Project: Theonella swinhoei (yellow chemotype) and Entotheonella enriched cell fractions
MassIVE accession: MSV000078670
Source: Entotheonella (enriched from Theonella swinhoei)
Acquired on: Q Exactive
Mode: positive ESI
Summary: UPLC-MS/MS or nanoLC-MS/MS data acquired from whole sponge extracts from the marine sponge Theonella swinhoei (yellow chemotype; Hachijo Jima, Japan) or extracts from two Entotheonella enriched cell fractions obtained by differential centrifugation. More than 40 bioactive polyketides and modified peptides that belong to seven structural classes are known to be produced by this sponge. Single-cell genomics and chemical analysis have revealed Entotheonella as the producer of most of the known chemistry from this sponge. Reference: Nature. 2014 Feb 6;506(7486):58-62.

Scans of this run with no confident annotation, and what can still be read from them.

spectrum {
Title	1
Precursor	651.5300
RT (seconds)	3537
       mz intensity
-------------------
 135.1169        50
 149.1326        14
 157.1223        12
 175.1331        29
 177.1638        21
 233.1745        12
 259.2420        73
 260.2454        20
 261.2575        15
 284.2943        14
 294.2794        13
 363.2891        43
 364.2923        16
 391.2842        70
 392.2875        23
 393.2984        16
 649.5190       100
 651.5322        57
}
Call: By mass alone: 149.1326 C11H17+, 135.1169 C10H15+. Formula: undetermined. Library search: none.

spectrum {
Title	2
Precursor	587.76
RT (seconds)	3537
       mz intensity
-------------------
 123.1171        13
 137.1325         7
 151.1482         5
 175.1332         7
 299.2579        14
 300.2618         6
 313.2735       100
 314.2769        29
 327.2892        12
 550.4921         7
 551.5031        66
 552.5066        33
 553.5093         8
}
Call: By mass alone: 137.1325 C10H17+, 123.1171 C9H15+. Formula: undetermined. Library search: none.

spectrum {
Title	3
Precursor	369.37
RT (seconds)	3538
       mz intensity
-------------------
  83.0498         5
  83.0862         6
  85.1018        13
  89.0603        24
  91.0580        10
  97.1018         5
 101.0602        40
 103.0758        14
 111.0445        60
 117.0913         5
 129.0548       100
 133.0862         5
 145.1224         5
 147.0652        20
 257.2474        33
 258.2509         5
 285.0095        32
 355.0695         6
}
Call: By mass alone: 129.0548 C6H9O3+, 111.0445 C6H7O2+, 101.0602 C5H9O2+. Formula: undetermined. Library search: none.

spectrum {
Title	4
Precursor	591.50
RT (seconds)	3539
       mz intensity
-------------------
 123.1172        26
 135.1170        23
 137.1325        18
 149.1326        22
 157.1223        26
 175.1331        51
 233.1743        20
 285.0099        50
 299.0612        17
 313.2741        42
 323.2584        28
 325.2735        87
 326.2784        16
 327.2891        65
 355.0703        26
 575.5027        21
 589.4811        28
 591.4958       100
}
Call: By mass alone: 149.1326 C11H17+, 135.1170 C10H15+, 123.1172 C9H15+. Formula: undetermined. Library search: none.

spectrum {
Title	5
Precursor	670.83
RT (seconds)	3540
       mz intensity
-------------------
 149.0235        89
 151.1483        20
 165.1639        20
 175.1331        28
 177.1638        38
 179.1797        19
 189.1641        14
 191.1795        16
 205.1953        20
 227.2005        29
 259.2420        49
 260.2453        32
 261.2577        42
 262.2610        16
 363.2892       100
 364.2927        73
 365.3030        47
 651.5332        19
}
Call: By mass alone: 165.1639 C12H21+, 151.1483 C11H19+. Formula: undetermined. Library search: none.

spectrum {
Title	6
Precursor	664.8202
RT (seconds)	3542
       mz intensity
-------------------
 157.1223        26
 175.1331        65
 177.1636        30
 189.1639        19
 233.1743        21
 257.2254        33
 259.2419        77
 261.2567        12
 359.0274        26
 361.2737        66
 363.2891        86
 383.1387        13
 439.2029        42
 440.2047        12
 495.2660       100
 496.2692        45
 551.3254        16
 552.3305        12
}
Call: Formula: undetermined. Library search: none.

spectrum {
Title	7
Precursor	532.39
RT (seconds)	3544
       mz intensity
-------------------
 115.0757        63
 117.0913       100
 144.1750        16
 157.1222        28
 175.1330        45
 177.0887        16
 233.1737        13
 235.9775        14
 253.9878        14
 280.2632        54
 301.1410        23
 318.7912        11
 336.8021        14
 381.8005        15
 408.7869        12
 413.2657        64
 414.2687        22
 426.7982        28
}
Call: By mass alone: 144.1750 C9H22N+, 117.0913 C6H13O2+, 115.0757 C6H11O2+. Formula: undetermined. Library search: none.

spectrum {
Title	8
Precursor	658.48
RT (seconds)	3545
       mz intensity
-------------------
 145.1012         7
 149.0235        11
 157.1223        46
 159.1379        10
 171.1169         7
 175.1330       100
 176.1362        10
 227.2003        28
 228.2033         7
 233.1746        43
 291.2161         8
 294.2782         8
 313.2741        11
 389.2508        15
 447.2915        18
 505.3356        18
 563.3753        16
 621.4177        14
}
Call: By mass alone: 145.1012 C11H13+. Formula: undetermined. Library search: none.

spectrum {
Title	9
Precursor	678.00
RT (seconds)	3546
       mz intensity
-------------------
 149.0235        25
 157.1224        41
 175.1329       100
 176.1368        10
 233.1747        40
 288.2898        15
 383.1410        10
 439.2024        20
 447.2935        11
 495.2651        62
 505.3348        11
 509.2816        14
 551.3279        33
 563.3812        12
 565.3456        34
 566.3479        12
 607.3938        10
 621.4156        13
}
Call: Formula: undetermined. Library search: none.

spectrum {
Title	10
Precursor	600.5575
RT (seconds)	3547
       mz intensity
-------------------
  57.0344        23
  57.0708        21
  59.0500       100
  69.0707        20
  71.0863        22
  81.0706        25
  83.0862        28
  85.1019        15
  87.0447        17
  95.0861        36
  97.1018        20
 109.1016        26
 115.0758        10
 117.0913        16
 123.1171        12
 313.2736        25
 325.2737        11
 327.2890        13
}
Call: By mass alone: 95.0861 C7H11+, 83.0862 C6H11+, 59.0500 C3H7O+. Formula: undetermined. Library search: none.

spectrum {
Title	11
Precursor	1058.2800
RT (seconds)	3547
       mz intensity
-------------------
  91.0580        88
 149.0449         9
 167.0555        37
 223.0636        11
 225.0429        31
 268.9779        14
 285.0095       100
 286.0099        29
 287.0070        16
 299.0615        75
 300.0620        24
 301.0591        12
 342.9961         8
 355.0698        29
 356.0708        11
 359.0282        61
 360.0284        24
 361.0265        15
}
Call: Likely siloxane background ion. Confidence 0.95.

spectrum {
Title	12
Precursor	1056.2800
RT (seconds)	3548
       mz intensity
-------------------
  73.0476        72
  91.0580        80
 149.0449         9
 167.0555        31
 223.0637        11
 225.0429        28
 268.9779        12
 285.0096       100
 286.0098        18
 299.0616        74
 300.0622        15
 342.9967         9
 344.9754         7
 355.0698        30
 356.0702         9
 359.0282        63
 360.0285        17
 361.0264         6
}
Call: Likely siloxane background ion. Confidence 0.95.

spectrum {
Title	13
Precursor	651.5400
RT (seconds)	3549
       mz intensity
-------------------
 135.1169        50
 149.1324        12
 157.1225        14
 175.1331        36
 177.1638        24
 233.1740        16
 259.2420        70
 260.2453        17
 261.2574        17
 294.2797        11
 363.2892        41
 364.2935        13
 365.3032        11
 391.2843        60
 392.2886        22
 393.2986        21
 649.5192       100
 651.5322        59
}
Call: By mass alone: 135.1169 C10H15+. Formula: undetermined. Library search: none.

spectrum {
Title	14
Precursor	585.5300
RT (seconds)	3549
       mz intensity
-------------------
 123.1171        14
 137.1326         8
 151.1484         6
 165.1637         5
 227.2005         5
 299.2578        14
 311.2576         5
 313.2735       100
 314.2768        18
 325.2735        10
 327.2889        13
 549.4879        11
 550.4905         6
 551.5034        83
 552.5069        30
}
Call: By mass alone: 151.1484 C11H19+, 137.1326 C10H17+, 123.1171 C9H15+. Formula: undetermined. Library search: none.

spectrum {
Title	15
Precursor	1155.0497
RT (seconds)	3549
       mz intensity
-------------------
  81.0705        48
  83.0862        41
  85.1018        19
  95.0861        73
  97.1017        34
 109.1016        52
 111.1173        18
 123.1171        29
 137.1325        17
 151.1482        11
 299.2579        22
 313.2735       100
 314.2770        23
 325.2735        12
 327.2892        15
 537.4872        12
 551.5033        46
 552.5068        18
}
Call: By mass alone: 109.1016 C8H13+, 95.0861 C7H11+, 81.0705 C6H9+. Formula: undetermined. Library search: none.

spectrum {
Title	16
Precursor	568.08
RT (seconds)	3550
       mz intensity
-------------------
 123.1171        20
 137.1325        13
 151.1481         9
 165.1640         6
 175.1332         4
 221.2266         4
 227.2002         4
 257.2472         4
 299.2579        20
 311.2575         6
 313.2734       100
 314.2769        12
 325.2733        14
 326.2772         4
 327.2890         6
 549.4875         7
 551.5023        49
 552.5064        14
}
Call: By mass alone: 165.1640 C12H21+, 137.1325 C10H17+, 123.1171 C9H15+. Formula: undetermined. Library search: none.

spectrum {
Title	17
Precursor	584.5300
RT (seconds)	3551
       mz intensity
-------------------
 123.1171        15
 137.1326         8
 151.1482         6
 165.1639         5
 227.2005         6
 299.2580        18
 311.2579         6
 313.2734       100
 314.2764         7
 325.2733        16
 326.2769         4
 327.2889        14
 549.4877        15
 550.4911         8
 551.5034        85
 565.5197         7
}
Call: By mass alone: 137.1326 C10H17+, 123.1171 C9H15+. Formula: undetermined. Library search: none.

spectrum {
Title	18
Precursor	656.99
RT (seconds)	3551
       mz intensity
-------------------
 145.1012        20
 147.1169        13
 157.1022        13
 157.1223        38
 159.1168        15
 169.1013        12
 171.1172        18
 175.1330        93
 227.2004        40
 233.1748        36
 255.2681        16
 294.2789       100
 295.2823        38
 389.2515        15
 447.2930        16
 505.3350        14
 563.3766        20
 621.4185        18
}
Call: By mass alone: 171.1172 C13H15+, 157.1022 C12H13+, 145.1012 C11H13+. Formula: undetermined. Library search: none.

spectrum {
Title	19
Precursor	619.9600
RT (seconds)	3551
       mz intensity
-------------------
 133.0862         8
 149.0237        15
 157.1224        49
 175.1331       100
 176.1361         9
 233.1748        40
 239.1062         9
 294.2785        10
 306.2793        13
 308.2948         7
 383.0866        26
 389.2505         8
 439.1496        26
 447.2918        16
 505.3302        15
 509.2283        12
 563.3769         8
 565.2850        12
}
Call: Formula: undetermined. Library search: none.

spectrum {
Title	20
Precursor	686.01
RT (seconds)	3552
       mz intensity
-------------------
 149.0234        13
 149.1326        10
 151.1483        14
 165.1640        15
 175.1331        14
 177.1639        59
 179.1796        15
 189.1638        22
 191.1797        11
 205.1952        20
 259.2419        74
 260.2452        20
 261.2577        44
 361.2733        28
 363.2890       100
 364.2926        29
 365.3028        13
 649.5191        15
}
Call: By mass alone: 165.1640 C12H21+, 151.1483 C11H19+, 149.1326 C11H17+. Formula: undetermined. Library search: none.

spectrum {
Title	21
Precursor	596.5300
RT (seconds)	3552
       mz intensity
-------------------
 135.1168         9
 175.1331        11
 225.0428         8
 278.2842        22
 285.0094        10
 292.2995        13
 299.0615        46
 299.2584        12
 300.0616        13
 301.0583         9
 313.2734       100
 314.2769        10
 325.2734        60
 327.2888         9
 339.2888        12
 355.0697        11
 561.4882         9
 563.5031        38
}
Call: By mass alone: 135.1168 C10H15+. Formula: undetermined. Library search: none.

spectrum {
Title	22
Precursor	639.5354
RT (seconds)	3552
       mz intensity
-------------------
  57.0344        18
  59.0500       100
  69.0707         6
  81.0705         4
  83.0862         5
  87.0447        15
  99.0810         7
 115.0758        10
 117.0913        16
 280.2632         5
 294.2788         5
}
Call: By mass alone: 117.0913 C6H13O2+, 87.0447 C4H7O2+, 59.0500 C3H7O+. Formula: undetermined. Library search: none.

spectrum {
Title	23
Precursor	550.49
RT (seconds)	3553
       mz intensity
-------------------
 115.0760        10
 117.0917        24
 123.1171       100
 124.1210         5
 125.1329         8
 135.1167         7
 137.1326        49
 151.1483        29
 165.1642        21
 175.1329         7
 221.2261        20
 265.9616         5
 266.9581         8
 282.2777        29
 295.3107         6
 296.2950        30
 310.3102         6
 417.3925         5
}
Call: By mass alone: 151.1483 C11H19+, 137.1326 C10H17+, 123.1171 C9H15+. Formula: undetermined. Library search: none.

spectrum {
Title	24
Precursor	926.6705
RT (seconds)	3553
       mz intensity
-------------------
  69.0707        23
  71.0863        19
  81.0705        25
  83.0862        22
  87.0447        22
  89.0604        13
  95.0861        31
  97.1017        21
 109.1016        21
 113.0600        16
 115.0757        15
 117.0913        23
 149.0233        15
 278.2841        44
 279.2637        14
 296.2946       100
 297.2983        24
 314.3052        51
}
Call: By mass alone: 95.0861 C7H11+, 81.0705 C6H9+, 69.0707 C5H9+. Formula: undetermined. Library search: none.

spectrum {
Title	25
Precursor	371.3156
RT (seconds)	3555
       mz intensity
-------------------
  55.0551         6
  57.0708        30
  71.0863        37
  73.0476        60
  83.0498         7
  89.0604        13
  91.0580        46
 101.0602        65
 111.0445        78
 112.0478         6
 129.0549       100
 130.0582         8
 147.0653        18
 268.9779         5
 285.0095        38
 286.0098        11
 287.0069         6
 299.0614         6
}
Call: By mass alone: 129.0549 C6H9O3+, 111.0445 C6H7O2+, 101.0602 C5H9O2+. Formula: undetermined. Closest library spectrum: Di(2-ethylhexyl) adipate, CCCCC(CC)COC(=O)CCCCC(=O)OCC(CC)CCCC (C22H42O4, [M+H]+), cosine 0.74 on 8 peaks; too weak to name it.
